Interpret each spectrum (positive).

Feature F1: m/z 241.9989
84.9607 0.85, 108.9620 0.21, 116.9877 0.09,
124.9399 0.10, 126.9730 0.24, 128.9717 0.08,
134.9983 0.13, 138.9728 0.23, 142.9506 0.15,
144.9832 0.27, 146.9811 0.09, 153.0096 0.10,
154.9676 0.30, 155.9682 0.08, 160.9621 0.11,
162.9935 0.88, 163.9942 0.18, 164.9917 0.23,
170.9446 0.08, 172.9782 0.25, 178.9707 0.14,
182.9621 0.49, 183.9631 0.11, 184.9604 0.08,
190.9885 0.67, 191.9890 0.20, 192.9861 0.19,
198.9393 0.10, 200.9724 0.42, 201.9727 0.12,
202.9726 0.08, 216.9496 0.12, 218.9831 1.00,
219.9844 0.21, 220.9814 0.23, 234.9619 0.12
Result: Likely inorganic or metal-containing ion. RT = 0.5 min

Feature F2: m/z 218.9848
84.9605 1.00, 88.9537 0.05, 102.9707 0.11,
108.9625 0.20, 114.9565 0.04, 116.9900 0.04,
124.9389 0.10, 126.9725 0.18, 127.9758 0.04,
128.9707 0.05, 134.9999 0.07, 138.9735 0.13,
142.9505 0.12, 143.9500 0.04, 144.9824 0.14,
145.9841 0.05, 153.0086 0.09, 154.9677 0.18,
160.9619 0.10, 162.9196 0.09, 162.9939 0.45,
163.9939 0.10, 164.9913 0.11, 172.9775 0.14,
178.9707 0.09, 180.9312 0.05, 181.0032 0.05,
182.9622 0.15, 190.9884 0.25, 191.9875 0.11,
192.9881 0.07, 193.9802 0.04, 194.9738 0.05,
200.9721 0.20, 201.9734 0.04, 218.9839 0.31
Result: Likely inorganic or metal-containing ion. RT = 0.5 min

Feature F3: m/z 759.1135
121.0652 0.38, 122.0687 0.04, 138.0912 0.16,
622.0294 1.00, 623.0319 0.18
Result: Small ions: 138.0912 C8H12NO+, 121.0652 C8H9O+. No formula scored well. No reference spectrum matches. RT = 1.0 min

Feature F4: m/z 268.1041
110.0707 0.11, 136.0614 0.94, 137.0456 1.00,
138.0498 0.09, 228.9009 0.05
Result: [M+H]+ of C10H13N5O4; a weak lead is Adenosine, Nc1ncnc2c1ncn2C1OC(CO)C(O)C1O or something close to it. Likely class: Purine nucleosides. RT = 1.0 min.
Peak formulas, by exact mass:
110.0707 C5H8N3+
136.0614 C5H6N5+
137.0456 C5H5N4O+
Ranked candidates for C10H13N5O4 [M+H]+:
Adenosine, Nc1ncnc2c1ncn2C1OC(CO)C(O)C1O, p=0.38
2-(6-aminopurin-9-yl)-5-methoxyoxolane-3,4-diol, COC1OC(n2cnc3c(N)ncnc32)C(O)C1O, p=0.12
2-(6-aminopurin-9-yl)oxane-3,4,5-triol, Nc1ncnc2c1ncn2C1OCC(O)C(O)C1O, p=0.10
something else, p=0.40

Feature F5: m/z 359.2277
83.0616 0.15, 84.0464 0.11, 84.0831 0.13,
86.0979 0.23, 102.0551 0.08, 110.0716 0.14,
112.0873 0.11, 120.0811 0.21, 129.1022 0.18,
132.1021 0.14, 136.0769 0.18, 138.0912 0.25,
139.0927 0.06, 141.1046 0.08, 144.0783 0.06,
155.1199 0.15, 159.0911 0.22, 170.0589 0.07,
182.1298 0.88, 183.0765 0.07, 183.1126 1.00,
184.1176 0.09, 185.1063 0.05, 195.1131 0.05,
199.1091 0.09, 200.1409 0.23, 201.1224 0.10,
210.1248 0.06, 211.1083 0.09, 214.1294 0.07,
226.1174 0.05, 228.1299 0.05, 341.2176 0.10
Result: [M+H]+ of C16H30N4O5; a weak lead is Gln-Val-Leu, CC(C)CC(NC(=O)C(NC(=O)C(N)CCC(N)=O)C(C)C)C(=O)O or something close to it. RT = 3.5 min.
Peak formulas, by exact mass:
102.0551 C4H8NO2+
110.0716 C5H8N3+
112.0873 C5H10N3+
120.0811 C8H10N+
129.1022 C6H13N2O+
132.1021 C6H14NO2+
136.0769 C8H10NO+
138.0912 C8H12NO+
159.0911 C10H11N2+
182.1298 C9H16N3O+
183.0765 C8H11N2O3+
183.1126 C9H15N2O2+
195.1131 C10H15N2O2+
210.1248 C10H16N3O2+
211.1083 C10H15N2O3+
Ranked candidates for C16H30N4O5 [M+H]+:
Gln-Val-Leu, CC(C)CC(NC(=O)C(NC(=O)C(N)CCC(N)=O)C(C)C)C(=O)O, p=0.37
Gln-Val-Ile, CCC(C)C(NC(=O)C(NC(=O)C(N)CCC(N)=O)C(C)C)C(=O)O, p=0.11
something else, p=0.52

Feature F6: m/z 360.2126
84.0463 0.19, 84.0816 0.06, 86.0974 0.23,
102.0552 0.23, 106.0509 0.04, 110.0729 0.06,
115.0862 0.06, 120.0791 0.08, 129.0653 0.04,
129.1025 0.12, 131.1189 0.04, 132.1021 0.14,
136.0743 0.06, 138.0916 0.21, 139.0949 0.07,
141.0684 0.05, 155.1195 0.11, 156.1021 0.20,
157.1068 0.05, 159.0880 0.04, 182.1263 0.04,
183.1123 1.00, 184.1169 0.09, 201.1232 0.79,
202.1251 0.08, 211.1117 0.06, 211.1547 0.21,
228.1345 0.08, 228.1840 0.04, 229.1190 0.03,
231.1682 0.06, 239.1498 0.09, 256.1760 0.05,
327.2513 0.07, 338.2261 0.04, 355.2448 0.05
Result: [M+H]+ of C16H29N3O6; a weak lead is Glu-Val-Leu, CC(C)CC(NC(=O)C(NC(=O)C(N)CCC(=O)O)C(C)C)C(=O)O or something close to it. RT = 3.6 min.
Peak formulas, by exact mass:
84.0816 C5H10N+
86.0974 C5H12N+
102.0552 C4H8NO2+
106.0509 C3H8NO3+
115.0862 C5H11N2O+
129.0653 C5H9N2O2+
129.1025 C6H13N2O+
132.1021 C6H14NO2+
138.0916 C8H12NO+
156.1021 C8H14NO2+
183.1123 C9H15N2O2+
201.1232 C9H17N2O3+
211.1117 C15H15O+
228.1345 C10H18N3O3+
239.1498 C10H23O6+
Ranked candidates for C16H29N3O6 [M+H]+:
Glu-Val-Leu, CC(C)CC(NC(=O)C(NC(=O)C(N)CCC(=O)O)C(C)C)C(=O)O, p=0.32
Glu-Val-Ile, CCC(C)C(NC(=O)C(NC(=O)C(N)CCC(=O)O)C(C)C)C(=O)O, p=0.11
something else, p=0.57

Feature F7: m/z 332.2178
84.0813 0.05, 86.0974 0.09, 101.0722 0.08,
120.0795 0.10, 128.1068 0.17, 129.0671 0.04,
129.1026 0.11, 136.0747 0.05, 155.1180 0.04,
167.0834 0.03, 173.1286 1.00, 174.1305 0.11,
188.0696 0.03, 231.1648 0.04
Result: Likely formula C15H29N3O5 ([M+H]+, ion C15H30N3O5+). A better scan would help confirm this. RT = 3.6 min.
Peak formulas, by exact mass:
84.0813 C5H10N+
86.0974 C5H12N+
128.1068 C7H14NO+
129.1026 C6H13N2O+
173.1286 C8H17N2O2+
Ranked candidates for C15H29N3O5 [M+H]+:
Thr-Ile-Val, CCC(C)C(NC(=O)C(N)C(C)O)C(=O)NC(C(=O)O)C(C)C, p=0.09
Thr-Leu-Val, CC(C)CC(NC(=O)C(N)C(C)O)C(=O)NC(C(=O)O)C(C)C, p=0.04
something else, p=0.87

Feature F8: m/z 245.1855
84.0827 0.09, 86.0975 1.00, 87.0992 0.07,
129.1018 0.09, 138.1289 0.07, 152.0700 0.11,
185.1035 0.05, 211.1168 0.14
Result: [M+H]+ of C12H24N2O3; a weak lead is Leucylleucine, CC(C)CC(N)C(=O)NC(CC(C)C)C(=O)O or something close to it. A better scan would help confirm this. RT = 3.6 min.
Peak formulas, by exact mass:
86.0975 C5H12N+
129.1018 C6H13N2O+
138.1289 C9H16N+
Ranked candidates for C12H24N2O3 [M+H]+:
Leucylleucine, CC(C)CC(N)C(=O)NC(CC(C)C)C(=O)O, p=0.09
Isoleucylisoleucine, CCC(C)C(N)C(=O)NC(C(=O)O)C(C)CC, p=0.04
H-Leu-Ile-OH, CCC(C)C(NC(=O)C(N)CC(C)C)C(=O)O, p=0.04
something else, p=0.83

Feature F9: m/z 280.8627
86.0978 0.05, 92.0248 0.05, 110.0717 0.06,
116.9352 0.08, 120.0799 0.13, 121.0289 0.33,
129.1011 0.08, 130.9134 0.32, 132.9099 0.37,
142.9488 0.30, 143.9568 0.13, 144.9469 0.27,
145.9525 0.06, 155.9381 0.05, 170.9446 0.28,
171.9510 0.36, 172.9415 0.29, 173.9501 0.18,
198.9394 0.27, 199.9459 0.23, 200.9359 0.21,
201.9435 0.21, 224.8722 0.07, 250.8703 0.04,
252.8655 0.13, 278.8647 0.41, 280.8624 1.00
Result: Likely inorganic or metal-containing ion. RT = 3.6 min

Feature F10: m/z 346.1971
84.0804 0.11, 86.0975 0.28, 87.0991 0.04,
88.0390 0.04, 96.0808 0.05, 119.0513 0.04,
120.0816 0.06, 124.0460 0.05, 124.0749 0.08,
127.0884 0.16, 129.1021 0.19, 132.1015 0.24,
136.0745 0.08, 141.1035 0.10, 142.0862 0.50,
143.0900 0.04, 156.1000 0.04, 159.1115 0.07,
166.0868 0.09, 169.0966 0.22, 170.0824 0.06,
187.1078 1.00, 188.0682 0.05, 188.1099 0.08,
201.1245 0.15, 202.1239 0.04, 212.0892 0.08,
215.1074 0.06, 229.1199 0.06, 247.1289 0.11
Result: [M+H]+ of C15H27N3O6; a weak lead is Leu-Asp-Val, CC(C)CC(N)C(=O)NC(CC(=O)O)C(=O)NC(C(=O)O)C(C)C or something close to it. RT = 3.6 min.
Peak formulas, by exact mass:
84.0804 C5H10N+
86.0975 C5H12N+
96.0808 C6H10N+
120.0816 C8H10N+
124.0749 C7H10NO+
129.1021 C6H13N2O+
132.1015 C6H14NO2+
141.1035 C7H13N2O+
142.0862 C7H12NO2+
166.0868 C9H12NO2+
169.0966 C8H13N2O2+
170.0824 C8H12NO3+
187.1078 C8H15N2O3+
201.1245 C9H17N2O3+
215.1074 C14H15O2+
247.1289 C10H19N2O5+

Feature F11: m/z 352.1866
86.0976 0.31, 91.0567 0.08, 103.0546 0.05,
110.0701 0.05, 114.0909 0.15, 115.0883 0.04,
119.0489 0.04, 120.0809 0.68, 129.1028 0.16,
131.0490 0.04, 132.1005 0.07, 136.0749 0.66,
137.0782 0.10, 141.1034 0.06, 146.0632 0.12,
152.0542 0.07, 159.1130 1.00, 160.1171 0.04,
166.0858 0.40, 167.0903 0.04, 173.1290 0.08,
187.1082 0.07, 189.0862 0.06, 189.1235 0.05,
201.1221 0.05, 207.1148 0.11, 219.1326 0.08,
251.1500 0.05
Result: Tentative composition C17H26N3O5+. This ion alone may not settle the call. RT = 3.8 min.
Peak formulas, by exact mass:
103.0546 C8H7+
114.0909 C6H12NO+
120.0809 C8H10N+
129.1028 C6H13N2O+
131.0490 C9H7O+
136.0749 C8H10NO+
141.1034 C7H13N2O+
159.1130 C7H15N2O2+
166.0858 C9H12NO2+
173.1290 C8H17N2O2+
187.1082 C8H15N2O3+
189.1235 C8H17N2O3+

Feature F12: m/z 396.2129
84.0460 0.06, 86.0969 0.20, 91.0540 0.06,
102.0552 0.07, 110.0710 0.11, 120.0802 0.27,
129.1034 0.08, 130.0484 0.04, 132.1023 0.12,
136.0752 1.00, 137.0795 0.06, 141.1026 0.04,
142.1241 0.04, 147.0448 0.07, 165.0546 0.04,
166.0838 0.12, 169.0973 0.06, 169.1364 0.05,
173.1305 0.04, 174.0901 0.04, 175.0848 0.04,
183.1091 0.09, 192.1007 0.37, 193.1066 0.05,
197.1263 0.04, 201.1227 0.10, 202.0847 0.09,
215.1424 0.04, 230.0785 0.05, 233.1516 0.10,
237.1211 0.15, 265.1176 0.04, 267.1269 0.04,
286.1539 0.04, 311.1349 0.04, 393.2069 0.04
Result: [M+H]+ of C19H29N3O6; a weak lead is Leu-Tyr-Thr, CC(C)CC(N)C(=O)NC(Cc1ccc(O)cc1)C(=O)NC(C(=O)O)C(C)O or something close to it. A better scan would help confirm this. RT = 3.8 min.
Peak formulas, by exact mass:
86.0969 C5H12N+
91.0540 C7H7+
102.0552 C4H8NO2+
110.0710 C5H8N3+
120.0802 C8H10N+
129.1034 C6H13N2O+
132.1023 C6H14NO2+
136.0752 C8H10NO+
147.0448 C9H7O2+
165.0546 C9H9O3+
169.0973 C8H13N2O2+
201.1227 C9H17N2O3+

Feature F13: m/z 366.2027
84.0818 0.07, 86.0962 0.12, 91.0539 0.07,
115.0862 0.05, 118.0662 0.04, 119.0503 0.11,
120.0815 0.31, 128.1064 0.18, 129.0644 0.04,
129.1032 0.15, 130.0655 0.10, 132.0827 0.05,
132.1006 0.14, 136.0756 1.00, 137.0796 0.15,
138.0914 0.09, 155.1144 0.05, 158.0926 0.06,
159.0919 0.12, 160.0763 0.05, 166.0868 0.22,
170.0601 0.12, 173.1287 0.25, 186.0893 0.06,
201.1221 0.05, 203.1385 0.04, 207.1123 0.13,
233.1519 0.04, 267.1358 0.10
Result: Likely formula C18H27N3O5 ([M+H]+, ion C18H28N3O5+). RT = 3.8 min.
Peak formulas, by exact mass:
84.0818 C5H10N+
86.0962 C5H12N+
91.0539 C7H7+
115.0862 C5H11N2O+
118.0662 C8H8N+
119.0503 C8H7O+
120.0815 C8H10N+
128.1064 C7H14NO+
129.1032 C6H13N2O+
130.0655 C9H8N+
136.0756 C8H10NO+
138.0914 C8H12NO+
158.0926 C6H12N3O2+
159.0919 C10H11N2+
160.0763 C10H10NO+
166.0868 C9H12NO2+
170.0601 C11H8NO+
173.1287 C8H17N2O2+
203.1385 C9H19N2O3+
207.1123 C11H15N2O2+
Ranked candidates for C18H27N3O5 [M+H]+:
Ala-Tyr-Leu, CC(C)CC(NC(=O)C(Cc1ccc(O)cc1)NC(=O)C(C)N)C(=O)O, p=0.05
Ala-Tyr-Ile, CCC(C)C(NC(=O)C(Cc1ccc(O)cc1)NC(=O)C(C)N)C(=O)O, p=0.04
Tyr-Ala-Leu, CC(C)CC(NC(=O)C(C)NC(=O)C(N)Cc1ccc(O)cc1)C(=O)O, p=0.04
something else, p=0.87

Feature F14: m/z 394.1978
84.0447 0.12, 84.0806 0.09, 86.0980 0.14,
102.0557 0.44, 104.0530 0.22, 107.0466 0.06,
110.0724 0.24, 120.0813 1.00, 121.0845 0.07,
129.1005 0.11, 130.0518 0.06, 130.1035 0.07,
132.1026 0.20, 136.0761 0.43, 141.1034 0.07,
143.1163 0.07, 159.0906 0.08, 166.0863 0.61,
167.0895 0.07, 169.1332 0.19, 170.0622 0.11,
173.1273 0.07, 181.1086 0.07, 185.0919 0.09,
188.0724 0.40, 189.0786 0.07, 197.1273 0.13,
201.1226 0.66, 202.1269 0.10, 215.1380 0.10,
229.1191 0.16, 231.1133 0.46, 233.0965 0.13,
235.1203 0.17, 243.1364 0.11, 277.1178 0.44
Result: [M+H]+ of C19H27N3O6; a weak lead is Glu-Val-Phe, CC(C)C(NC(=O)C(N)CCC(=O)O)C(=O)NC(Cc1ccccc1)C(=O)O or something close to it. RT = 3.8 min.
Peak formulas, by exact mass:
84.0447 C4H6NO+
84.0806 C5H10N+
102.0557 C4H8NO2+
120.0813 C8H10N+
132.1026 C6H14NO2+
136.0761 C8H10NO+
141.1034 C7H13N2O+
166.0863 C9H12NO2+
169.1332 C9H17N2O+
185.0919 C8H13N2O3+
229.1191 C10H17N2O4+
231.1133 C13H15N2O2+
233.0965 C17H13O+
235.1203 C13H17NO3+•
243.1364 C14H17N3O+•
277.1178 C14H17N2O4+
Ranked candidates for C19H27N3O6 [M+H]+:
Glu-Val-Phe, CC(C)C(NC(=O)C(N)CCC(=O)O)C(=O)NC(Cc1ccccc1)C(=O)O, p=0.07
Val-Glu-Phe, CC(C)C(N)C(=O)NC(CCC(=O)O)C(=O)NC(Cc1ccccc1)C(=O)O, p=0.03
something else, p=0.90

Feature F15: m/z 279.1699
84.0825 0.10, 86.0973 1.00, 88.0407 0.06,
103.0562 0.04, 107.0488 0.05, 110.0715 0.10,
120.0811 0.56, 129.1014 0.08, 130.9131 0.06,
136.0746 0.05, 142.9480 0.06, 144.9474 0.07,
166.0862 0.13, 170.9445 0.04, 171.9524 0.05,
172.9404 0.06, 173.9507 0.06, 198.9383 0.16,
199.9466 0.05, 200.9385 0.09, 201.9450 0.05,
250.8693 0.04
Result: [M+H]+ of C15H22N2O3; a weak lead is 2-[[(2S)-2-amino-3-phenylpropanoyl]amino]hexanoic acid, CCCCC(NC(=O)C(N)Cc1ccccc1)C(=O)O or something close to it. Likely class: Carboxylic acids and derivatives. A better scan would help confirm this. RT = 3.8 min.
Peak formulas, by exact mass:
86.0973 C5H12N+
107.0488 C7H7O+
120.0811 C8H10N+
166.0862 C9H12NO2+

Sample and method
Organism: Kyphosus cinerascens
Mass spectrometer: maXis
Preparation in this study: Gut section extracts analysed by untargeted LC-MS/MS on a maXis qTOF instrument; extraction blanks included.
Setting: wild-caught
Treatment: wild diet
Material: stomach
Project: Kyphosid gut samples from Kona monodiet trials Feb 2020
